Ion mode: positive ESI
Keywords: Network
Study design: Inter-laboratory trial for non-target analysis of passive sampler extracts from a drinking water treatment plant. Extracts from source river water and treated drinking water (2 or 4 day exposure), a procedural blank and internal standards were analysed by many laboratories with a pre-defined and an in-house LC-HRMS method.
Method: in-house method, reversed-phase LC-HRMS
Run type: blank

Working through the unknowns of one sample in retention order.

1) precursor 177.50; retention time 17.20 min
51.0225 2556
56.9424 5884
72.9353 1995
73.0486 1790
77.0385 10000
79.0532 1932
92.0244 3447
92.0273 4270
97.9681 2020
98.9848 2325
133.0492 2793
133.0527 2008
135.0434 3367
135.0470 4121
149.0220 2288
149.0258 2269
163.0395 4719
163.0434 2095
No annotation.

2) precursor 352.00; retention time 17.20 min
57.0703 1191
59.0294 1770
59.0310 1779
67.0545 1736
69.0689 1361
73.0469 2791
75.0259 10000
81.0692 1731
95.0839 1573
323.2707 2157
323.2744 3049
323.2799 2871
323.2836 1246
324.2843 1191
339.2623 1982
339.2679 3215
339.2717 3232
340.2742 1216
By mass alone: 67.0545 C5H7+, 57.0703 C4H9+.

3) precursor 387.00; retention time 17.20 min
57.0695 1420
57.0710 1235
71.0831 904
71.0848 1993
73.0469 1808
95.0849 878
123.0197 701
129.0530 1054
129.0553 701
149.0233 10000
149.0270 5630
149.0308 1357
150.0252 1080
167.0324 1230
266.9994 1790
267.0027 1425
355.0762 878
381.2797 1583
By mass alone: 57.0695 C4H9+.
